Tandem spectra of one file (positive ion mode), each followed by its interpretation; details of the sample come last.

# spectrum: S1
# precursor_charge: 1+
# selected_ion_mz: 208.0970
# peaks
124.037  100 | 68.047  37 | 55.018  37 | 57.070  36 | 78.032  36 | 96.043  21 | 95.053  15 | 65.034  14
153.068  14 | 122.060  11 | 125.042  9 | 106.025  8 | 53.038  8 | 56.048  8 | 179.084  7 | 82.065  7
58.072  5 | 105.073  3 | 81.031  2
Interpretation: Likely formula C11H13NO3 ([M+H]+, ion C11H14NO3+). Some main peaks are unassigned, so the spectrum may be mixed. RT = 4.2 min

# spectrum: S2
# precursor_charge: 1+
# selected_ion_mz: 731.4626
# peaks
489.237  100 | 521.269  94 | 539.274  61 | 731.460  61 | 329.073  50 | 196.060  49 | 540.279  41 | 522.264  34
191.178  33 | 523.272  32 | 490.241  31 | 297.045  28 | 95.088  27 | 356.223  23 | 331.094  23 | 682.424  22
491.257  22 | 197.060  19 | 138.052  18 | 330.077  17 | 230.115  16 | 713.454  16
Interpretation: Neutral losses: H2O to 713.454. RT = 4.3 min

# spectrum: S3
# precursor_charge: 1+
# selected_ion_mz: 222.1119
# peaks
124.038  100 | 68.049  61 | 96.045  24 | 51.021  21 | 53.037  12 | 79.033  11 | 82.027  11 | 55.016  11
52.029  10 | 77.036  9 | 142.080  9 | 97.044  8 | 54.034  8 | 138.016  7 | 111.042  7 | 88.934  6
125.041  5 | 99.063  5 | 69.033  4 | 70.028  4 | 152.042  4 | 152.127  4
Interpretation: Likely formula C12H15NO3 ([M+H]+, ion C12H16NO3+). RT = 4.4 min.
Peaks:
- 54.034 C3H4N+
- 68.049 C4H6N+
- 69.033 C4H5O+
- 70.028 C3H4NO+
- 96.045 C5H6NO+
- 124.038 C6H6NO2+

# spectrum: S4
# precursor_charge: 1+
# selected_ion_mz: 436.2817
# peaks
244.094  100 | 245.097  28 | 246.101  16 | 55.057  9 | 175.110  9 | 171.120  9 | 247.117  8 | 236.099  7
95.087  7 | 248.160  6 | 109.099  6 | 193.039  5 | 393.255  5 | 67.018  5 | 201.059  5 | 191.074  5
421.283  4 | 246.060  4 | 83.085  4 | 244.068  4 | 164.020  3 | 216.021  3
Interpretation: Tentative composition C28H38NO3+. RT = 4.4 min.
Chance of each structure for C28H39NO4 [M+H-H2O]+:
- sambutoxin, CCC(C)CC(C)C=C(C)C1OC(c2c(O)c(-c3ccc(O)cc3)cn(C)c2=O)CCC1C (0.38)
- none of these (0.62)
Peaks:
- 67.018 C4H3O+
- 244.094 C14H14NO3+

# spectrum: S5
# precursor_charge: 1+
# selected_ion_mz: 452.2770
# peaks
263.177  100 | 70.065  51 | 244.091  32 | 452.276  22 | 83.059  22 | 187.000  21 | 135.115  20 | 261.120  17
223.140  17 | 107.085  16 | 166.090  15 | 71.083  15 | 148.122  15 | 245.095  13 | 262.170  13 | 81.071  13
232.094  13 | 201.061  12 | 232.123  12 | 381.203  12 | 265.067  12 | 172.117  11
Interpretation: Fragments with one fitting formula: 81.071 C6H9+, 70.065 C4H8N+. Candidate ion formulas, none certain: C20H42N3O6S+ (82% of fragment height). RT = 4.5 min

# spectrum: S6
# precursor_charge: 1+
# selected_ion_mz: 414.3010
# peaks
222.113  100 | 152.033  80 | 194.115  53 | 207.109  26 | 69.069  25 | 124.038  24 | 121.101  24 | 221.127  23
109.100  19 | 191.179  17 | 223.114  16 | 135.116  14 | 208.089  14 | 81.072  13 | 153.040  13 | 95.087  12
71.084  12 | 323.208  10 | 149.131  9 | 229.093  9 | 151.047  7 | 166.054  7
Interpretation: Fragments with one fitting formula: 121.101 C9H13+, 71.084 C5H11+, 69.069 C5H9+. RT = 4.5 min

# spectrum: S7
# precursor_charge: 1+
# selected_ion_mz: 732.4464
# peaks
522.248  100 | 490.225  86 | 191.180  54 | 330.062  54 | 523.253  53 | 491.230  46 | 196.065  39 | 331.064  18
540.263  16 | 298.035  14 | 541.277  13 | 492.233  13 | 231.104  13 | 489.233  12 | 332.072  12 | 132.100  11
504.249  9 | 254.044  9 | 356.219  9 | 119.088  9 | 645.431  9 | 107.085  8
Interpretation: Fragments with one fitting formula: 107.085 C8H11+. RT = 4.7 min

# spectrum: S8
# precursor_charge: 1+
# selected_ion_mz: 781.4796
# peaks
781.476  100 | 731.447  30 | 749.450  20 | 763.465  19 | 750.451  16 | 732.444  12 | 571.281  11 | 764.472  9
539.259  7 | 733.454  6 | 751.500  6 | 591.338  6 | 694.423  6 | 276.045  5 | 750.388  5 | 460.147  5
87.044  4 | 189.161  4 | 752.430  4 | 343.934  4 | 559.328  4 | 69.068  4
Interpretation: Fragments with one fitting formula: 87.044 C4H7O2+, 69.068 C5H9+. RT = 4.7 min

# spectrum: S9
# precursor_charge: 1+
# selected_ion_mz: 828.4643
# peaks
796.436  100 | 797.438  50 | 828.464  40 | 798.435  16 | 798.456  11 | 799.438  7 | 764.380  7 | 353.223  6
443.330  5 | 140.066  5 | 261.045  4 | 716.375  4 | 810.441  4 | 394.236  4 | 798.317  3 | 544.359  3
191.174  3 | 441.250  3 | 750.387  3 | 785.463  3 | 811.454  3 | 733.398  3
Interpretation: Neutral losses: CH2O to 798.456, CH4O to 796.436. RT = 4.7 min

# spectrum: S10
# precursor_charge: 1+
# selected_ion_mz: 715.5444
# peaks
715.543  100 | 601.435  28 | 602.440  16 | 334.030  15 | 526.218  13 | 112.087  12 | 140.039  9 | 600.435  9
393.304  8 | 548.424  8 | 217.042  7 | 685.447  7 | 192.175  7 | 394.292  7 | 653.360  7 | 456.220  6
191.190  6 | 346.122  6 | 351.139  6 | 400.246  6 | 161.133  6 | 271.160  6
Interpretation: Fragments with one fitting formula: 161.133 C12H17+. RT = 5.1 min

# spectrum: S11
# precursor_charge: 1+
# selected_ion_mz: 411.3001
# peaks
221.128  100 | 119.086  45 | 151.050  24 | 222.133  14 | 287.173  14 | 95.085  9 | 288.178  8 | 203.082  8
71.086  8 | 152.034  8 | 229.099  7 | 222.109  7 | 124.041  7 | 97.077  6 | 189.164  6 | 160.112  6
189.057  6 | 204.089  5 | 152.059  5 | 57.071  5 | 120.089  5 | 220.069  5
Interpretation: Fragments with one fitting formula: 119.086 C9H11+, 97.077 C5H9N2+, 71.086 C5H11+, 57.071 C4H9+. RT = 5.1 min

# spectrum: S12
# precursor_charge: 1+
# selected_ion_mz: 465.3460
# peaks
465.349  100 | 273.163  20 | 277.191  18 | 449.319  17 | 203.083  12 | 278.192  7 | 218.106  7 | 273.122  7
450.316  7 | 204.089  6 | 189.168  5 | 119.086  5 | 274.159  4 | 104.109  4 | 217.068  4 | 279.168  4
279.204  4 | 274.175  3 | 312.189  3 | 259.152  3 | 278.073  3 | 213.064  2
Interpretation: Fragments with one fitting formula: 119.086 C9H11+. RT = 5.2 min

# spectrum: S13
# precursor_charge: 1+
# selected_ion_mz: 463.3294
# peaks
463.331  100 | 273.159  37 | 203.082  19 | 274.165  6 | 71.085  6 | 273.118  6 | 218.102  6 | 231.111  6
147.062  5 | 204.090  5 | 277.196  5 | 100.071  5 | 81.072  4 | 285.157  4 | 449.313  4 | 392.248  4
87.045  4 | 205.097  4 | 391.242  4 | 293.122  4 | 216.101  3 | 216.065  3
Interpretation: Candidate ion formulas, none certain: C30H43N2O2+ (69% of fragment height). If right, neutral C30H42N2O2, [M+H]+. Under C30H43N2O2+: fragment formulas: 449.313 C29H41N2O2+, 285.157 C17H21N2O2+, 277.196 C21H25+, 273.159 C16H21N2O2+, 231.111 C13H15N2O2+, 216.101 C13H14NO2+, 205.097 C11H13N2O2+, 203.082 C11H11N2O2+, 87.045 C4H7O2+, 71.085 C5H11+. RT = 5.5 min

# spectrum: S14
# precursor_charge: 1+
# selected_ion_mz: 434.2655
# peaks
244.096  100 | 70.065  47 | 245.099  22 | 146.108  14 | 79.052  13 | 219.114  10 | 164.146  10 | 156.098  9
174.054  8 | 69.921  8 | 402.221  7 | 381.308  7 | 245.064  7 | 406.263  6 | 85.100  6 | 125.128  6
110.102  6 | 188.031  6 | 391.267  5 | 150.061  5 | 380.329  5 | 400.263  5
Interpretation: Fragments with one fitting formula: 85.100 C6H13+, 70.065 C4H8N+. RT = 5.5 min

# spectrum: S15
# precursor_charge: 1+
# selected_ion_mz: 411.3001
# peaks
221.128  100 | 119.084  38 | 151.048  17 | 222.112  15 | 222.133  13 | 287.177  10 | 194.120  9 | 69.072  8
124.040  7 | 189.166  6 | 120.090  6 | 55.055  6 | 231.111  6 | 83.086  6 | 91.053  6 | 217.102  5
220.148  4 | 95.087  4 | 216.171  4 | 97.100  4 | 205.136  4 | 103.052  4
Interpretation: Fragments with one fitting formula: 83.086 C6H11+, 55.055 C4H7+. RT = 5.6 min

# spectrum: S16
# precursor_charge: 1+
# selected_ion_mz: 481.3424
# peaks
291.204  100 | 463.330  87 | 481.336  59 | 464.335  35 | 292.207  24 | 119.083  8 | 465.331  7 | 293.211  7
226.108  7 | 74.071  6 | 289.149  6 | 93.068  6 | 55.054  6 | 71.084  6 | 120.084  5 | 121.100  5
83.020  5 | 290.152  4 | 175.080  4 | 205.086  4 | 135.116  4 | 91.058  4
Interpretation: Neutral losses: H2O to 463.330. Candidate ion formulas, none certain: C30H45N2O3+ (73% of fragment height). If right, neutral C30H44N2O3, [M+H]+. Under C30H45N2O3+: main product ions: 463.330 C30H43N2O2+, 291.204 C17H27N2O2+, 205.086 C12H13O3+, 135.116 C10H15+, 121.100 C9H13+, 119.083 C4H11N2O2+, 55.054 C4H7+. RT = 5.6 min

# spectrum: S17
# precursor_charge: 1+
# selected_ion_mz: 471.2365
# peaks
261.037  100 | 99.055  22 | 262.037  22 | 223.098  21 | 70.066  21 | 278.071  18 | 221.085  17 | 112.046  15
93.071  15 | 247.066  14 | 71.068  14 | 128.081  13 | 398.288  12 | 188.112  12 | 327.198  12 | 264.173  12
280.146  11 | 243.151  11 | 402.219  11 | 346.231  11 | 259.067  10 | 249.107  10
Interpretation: Fragments with one fitting formula: 93.071 C7H9+, 70.066 C4H8N+. RT = 5.7 min

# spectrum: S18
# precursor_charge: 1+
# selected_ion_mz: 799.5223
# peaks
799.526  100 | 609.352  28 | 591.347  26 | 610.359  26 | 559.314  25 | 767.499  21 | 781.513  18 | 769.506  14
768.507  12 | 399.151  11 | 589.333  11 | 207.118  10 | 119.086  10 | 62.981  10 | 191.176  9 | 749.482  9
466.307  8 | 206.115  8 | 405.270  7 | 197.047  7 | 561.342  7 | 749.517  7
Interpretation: Neutral losses: H2O to 781.513, CH4O to 767.499. Fragments with one fitting formula: 119.086 C9H11+. RT = 5.8 min

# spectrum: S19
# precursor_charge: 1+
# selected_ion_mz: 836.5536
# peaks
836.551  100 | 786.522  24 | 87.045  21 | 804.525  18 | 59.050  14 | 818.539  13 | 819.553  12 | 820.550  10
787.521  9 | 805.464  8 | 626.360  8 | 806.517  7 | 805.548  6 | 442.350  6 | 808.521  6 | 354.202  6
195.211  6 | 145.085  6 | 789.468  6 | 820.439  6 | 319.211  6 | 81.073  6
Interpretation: Neutral losses: H2O to 818.539, C2H4 to 808.521, CH4O to 804.525. Fragments with one fitting formula: 87.045 C4H7O2+, 59.050 C3H7O+. RT = 5.8 min

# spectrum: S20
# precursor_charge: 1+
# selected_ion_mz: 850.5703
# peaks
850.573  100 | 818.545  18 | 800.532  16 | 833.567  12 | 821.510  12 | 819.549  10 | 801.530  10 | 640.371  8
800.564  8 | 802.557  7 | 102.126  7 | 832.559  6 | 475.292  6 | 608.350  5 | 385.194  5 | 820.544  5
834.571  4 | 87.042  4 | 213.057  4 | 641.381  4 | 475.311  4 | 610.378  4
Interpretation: Neutral losses: H2O to 832.559, CH4O to 818.545. RT = 5.9 min

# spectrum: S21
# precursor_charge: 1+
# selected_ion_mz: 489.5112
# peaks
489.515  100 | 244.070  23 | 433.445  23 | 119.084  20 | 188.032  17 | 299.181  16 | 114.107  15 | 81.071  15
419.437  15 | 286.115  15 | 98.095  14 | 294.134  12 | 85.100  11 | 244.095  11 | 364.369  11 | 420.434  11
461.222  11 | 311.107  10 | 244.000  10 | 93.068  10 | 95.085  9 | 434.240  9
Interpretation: Fragments with one fitting formula: 85.100 C6H13+, 81.071 C6H9+. RT = 6.0 min

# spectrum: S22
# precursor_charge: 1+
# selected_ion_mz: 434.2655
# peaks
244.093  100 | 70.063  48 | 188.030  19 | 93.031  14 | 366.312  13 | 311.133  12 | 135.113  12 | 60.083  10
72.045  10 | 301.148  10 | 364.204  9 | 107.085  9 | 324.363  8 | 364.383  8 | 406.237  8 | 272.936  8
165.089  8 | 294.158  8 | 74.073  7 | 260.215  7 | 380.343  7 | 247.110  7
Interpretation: Fragments with one fitting formula: 107.085 C8H11+, 72.045 C3H6NO+. RT = 6.0 min

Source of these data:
Species named by the depositors: Marine sponges, algae and tunicates
Study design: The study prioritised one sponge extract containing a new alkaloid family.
Method: UPLC-QTOF MS/MS, Agilent 6545
Material: marine sponge n-BuOH extract
Extract: n-BuOH partition of EtOH extract
Project: Marine Specimens Lab
